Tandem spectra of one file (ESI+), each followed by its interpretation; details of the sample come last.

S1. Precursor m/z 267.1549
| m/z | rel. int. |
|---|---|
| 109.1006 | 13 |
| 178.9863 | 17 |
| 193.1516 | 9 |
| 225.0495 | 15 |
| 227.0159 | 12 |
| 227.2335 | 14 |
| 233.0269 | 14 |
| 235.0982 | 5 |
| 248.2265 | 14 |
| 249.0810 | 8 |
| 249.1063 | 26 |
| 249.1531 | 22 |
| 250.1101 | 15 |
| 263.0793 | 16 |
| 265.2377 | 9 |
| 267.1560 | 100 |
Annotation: Tentative composition C13H24NaO4+. A better scan would help confirm this. Much of the strong signal is not assigned to this ion. Retention 172 s.

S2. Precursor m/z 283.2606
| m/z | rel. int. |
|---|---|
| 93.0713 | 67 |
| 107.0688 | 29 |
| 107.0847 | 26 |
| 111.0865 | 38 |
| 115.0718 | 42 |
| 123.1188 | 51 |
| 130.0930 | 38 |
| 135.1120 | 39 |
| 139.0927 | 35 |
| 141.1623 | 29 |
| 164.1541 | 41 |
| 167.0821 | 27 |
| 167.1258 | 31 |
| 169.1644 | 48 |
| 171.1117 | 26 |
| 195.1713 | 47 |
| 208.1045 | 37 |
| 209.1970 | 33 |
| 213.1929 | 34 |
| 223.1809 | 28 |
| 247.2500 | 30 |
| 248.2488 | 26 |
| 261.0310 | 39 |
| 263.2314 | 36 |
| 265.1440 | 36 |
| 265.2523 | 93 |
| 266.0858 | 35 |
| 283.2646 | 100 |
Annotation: Tentative composition C18H35O2+. Much of the strong signal is not assigned to this ion. Retention 179 s.

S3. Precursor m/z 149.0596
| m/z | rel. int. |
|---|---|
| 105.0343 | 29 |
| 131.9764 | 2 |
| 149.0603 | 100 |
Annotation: Composition C9H9O2+; not identified further. A better scan would help confirm this. Confidence 0.98. Retention 183 s.
Fragment ions: m/z 105.0343 C7H5O+ (C2H4O lost); m/z 149.0603 C9H9O2+ (precursor)
Possible structures (probability): Cinnamic acid, O=C(O)C=Cc1ccccc1 as [M+H]+ (0.21); Vinyl benzoate, C=COC(=O)c1ccccc1 as [M+H]+ (0.07); 2-Hydroxyethyl benzoate, O=C(OCCO)c1ccccc1 as [M+H-H2O]+ (0.05); 2-phenyl-1,3-dioxolan-2-ol, OC1(c2ccccc2)OCCO1 as [M+H-H2O]+ (0.03); none of these (0.64)

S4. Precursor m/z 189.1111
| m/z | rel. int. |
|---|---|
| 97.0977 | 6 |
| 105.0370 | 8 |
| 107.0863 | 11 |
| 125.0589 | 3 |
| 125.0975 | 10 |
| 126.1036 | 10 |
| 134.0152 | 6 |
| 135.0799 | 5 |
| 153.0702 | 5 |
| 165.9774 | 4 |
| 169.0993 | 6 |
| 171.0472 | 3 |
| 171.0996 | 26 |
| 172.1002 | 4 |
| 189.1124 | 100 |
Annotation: C9H17O4+; most likely C9H16O4 as [M+H]+. No structure assigned. Confidence 0.89. Retention 186 s.
Fragment ions: m/z 107.0863 C8H11+ (CH6O4 lost); m/z 125.0589 C7H9O2+ (C2H8O2 lost); m/z 125.0975 C8H13O+ (CH2O2 + H2O lost); m/z 135.0799 C9H11O+ (3 H2O lost); m/z 171.0996 C9H15O3+ (H2O lost); m/z 189.1124 C9H17O4+ (precursor)
Possible structures for C9H16O4 [M+H]+ (probability): Azelaic acid, O=C(O)CCCCCCCC(=O)O (0.21); 7-(1,2,4-trioxolan-3-yl)heptanal, O=CCCCCCCC1OCOO1 (0.04); none of these (0.75)

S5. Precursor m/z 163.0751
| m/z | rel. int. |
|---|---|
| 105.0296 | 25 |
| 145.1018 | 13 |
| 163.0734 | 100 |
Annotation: Composition C10H11O2+; not identified further. A better scan would help confirm this. Retention 186 s.

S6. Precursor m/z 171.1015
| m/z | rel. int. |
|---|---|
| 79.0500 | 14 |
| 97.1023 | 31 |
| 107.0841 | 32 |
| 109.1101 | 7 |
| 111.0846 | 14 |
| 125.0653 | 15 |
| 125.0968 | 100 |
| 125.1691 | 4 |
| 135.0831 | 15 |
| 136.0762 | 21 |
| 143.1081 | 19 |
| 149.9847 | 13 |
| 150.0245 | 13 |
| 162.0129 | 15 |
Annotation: C9H15O3+; most likely C9H14O3 as [M+H]+. No structure assigned. A better scan would help confirm this. Confidence 0.91. Retention 186 s.
Fragment ions: m/z 97.1023 C7H13+ (C2H2O3 lost); m/z 107.0841 C8H11+ (CH2O2 + H2O lost); m/z 125.0968 C8H13O+ (CH2O2 lost); m/z 143.1081 C8H15O2+ (CO lost)
Possible structures (probability): 3,3,6,6-tetramethyloxane-2,5-dione, CC1(C)CC(=O)C(C)(C)OC1=O as [M+H]+ (0.04); 2,2-dimethyl-4-oxocyclohexane-1-carboxylic acid, CC1(C)CC(=O)CCC1C(=O)O as [M+H]+ (0.04); Azelaic acid, O=C(O)CCCCCCCC(=O)O as [M+H-H2O]+ (0.03); 1,2,2-trimethyl-3-oxocyclopentane-1-carboxylic acid, CC1(C)C(=O)CCC1(C)C(=O)O as [M+H]+ (0.03); none of these (0.86)

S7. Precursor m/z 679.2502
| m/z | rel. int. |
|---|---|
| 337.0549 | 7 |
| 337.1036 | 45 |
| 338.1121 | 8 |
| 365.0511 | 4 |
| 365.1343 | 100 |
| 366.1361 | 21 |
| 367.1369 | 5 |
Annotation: Formula candidates: C40H39O10+ (97% of fragment height). Retention 188 s.

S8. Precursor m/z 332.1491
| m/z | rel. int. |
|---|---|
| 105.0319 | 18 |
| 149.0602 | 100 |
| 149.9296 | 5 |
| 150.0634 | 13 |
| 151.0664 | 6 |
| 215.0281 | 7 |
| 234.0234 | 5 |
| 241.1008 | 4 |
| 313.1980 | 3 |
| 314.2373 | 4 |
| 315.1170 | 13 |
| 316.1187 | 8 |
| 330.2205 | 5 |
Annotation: Likely Diethylene glycol dibenzoate, O=C(OCCOCCOC(=O)c1ccccc1)c1ccccc1 (C18H18O5, [M+NH4]+). A better scan would help confirm this. Confidence 0.85. Retention 190 s.
Fragment ions: m/z 105.0319 C7H5O+ benzoyl; m/z 149.0602 C9H9O2+ (piece *CCOC(=O)c1ccccc1); m/z 316.1187 C17H18NO5+ (CH4 lost)
Possible structures for C18H18O5 [M+NH4]+ (probability): Diethylene glycol dibenzoate, O=C(OCCOCCOC(=O)c1ccccc1)c1ccccc1 (0.85); none of these (0.15)

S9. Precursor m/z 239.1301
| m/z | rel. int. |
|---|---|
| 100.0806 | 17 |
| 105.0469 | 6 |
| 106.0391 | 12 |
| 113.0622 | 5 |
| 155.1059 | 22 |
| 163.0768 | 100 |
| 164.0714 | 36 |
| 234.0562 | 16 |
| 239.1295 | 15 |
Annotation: C13H19O4+; most likely C13H18O4 as [M+H]+. No structure assigned. A better scan would help confirm this. Confidence 0.82. Retention 191 s.
Fragment ions: m/z 155.1059 C9H15O2+ (C4H4O2 lost); m/z 163.0768 C10H11O2+ (C3H8O2 lost); m/z 239.1295 C13H19O4+ (precursor)
Possible structures for C13H18O4 [M+H]+ (probability): 1-(2-hydroxypropoxy)propan-2-yl benzoate, CC(O)COCC(C)OC(=O)c1ccccc1 (0.29); 3-(3-hydroxypropoxy)propyl benzoate, O=C(OCCCOCCCO)c1ccccc1 (0.10); 2-(2-hydroxypropoxy)propyl benzoate, CC(O)COC(C)COC(=O)c1ccccc1 (0.05); 1-(1-hydroxypropan-2-yloxy)propan-2-yl benzoate, CC(CO)OCC(C)OC(=O)c1ccccc1 (0.05); 2-(1-hydroxypropan-2-yloxy)propyl benzoate, CC(CO)OC(C)COC(=O)c1ccccc1 (0.03); none of these (0.48)

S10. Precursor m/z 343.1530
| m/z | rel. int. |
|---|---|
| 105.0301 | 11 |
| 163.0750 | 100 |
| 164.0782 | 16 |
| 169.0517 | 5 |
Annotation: Likely Di(propylene glycol) dibenzoate, CC(COCC(C)OC(=O)c1ccccc1)OC(=O)c1ccccc1 or a close isomer (C20H22O5, [M+H]+). A better scan would help confirm this. Confidence 0.70. Retention 192 s.
Fragment ions: m/z 163.0750 C10H11O2+ (C10H12O3 lost)
Possible structures for C20H22O5 [M+H]+ (probability): Di(propylene glycol) dibenzoate, CC(COCC(C)OC(=O)c1ccccc1)OC(=O)c1ccccc1 (0.47); 3-(3-benzoyloxypropoxy)propyl benzoate, O=C(OCCCOCCCOC(=O)c1ccccc1)c1ccccc1 (0.07); 2-(2-benzoyloxypropoxy)propyl benzoate, CC(COC(=O)c1ccccc1)OCC(C)OC(=O)c1ccccc1 (0.07); none of these (0.39)

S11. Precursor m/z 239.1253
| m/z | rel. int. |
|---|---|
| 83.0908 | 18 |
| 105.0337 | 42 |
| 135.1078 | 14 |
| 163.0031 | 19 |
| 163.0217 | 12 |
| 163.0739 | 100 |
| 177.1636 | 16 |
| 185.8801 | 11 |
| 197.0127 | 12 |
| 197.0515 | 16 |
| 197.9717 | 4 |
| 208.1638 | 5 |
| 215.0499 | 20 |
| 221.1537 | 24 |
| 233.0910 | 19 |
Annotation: Composition C13H19O4+; not identified further. A better scan would help confirm this. Much of the strong signal is not assigned to this ion. Retention 193 s.

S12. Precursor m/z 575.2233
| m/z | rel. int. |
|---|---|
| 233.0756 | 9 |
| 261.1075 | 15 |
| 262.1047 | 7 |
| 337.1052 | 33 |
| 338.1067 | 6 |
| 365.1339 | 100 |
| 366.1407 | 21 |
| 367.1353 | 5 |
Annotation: C31H36NaO9+; most likely C31H36O9 as [M+Na]+. No structure assigned. Confidence 0.77. Retention 195 s.
Fragment ions: m/z 233.0756 C11H14NaO4+; m/z 261.1075 C13H18NaO4+

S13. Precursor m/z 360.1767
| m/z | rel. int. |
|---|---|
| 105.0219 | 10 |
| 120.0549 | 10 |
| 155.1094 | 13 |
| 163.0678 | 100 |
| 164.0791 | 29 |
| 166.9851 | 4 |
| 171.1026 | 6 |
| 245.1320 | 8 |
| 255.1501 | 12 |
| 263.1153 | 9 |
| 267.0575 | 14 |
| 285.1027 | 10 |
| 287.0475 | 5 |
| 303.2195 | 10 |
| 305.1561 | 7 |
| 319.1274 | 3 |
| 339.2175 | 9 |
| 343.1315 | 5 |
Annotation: Tentative composition C20H26NO5+. A better scan would help confirm this. Much of the strong signal is not assigned to this ion. Retention 201 s.

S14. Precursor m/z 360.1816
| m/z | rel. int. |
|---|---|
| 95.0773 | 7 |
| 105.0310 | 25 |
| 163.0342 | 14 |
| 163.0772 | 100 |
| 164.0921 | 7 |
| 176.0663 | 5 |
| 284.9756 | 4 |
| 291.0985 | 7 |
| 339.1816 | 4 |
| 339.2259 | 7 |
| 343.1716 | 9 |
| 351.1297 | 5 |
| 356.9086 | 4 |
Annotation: Tentatively Di(propylene glycol) dibenzoate, CC(COCC(C)OC(=O)c1ccccc1)OC(=O)c1ccccc1 (C20H22O5, [M+NH4]+). Likely class: Benzene and substituted derivatives. A better scan would help confirm this. Confidence 0.56. Retention 206 s.
Fragment ions: m/z 163.0772 C10H11O2+ (C10H15NO3 lost); m/z 164.0921 C6H14NO4+ (C14H12O lost)
Possible structures for C20H22O5 [M+NH4]+ (probability): Di(propylene glycol) dibenzoate, CC(COCC(C)OC(=O)c1ccccc1)OC(=O)c1ccccc1 (0.56); 2-(2-benzoyloxypropoxy)propyl benzoate, CC(COC(=O)c1ccccc1)OCC(C)OC(=O)c1ccccc1 (0.10); 2-(1-benzoyloxypropan-2-yloxy)propyl benzoate, CC(COC(=O)c1ccccc1)OC(C)COC(=O)c1ccccc1 (0.05); 3-(3-benzoyloxypropoxy)propyl benzoate, O=C(OCCCOCCCOC(=O)c1ccccc1)c1ccccc1 (0.04); none of these (0.25)

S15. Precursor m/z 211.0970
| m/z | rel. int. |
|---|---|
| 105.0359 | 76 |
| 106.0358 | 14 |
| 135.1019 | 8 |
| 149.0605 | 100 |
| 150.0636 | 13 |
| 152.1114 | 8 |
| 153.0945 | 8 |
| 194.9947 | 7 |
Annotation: Composition C11H15O4+; not identified further. A better scan would help confirm this. Retention 218 s.

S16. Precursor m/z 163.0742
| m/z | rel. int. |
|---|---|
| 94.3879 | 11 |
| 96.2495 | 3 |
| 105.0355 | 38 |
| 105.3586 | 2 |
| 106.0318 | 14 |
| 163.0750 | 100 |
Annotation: Tentative composition C10H11O2+. A better scan would help confirm this. Retention 220 s.

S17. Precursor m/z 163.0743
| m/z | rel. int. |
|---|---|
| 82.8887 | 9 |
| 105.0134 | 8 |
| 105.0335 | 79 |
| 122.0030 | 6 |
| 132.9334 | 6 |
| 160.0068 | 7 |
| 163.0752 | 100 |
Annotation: C10H11O2+; most likely C10H10O2 as [M+H]+. No structure assigned. Confidence 0.87. Retention 222 s.
Fragment ions: m/z 105.0335 C7H5O+ (C3H6O lost); m/z 163.0752 C10H11O2+ (precursor)
Possible structures for C10H10O2 [M+H]+ (probability): Allyl benzoate, C=CCOC(=O)c1ccccc1 (0.43); Benzoylacetone, CC(=O)CC(=O)c1ccccc1 (0.04); none of these (0.53)

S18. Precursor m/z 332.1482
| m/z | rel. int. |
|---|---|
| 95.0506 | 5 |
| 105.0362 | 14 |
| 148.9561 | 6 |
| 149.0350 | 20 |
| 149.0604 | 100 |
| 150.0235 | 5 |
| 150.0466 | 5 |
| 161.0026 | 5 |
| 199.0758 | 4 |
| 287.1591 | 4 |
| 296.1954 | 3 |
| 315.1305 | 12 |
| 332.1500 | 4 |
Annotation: Composition C18H22NO5+; not identified further. A better scan would help confirm this. Confidence 0.96. Retention 222 s.
Fragment ions: m/z 95.0506 C6H7O+; m/z 149.0604 C9H9O2+ (C9H13NO3 lost); m/z 199.0758 C13H11O2+ (C5H11NO3 lost); m/z 332.1500 C18H22NO5+ (precursor)
Possible structures for C18H18O5 [M+NH4]+ (probability): Diethylene glycol dibenzoate, O=C(OCCOCCOC(=O)c1ccccc1)c1ccccc1 (0.30); none of these (0.70)

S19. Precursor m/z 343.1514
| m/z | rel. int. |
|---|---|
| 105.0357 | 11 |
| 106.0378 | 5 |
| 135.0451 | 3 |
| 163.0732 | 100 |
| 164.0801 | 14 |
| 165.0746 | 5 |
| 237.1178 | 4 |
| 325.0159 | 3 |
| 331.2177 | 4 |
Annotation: Composition C20H23O5+; not identified further. A better scan would help confirm this. Much of the strong signal is not assigned to this ion. Retention 224 s.

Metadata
Mass spectrometer: maXis
Method: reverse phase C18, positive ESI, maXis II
Run type: blank
Data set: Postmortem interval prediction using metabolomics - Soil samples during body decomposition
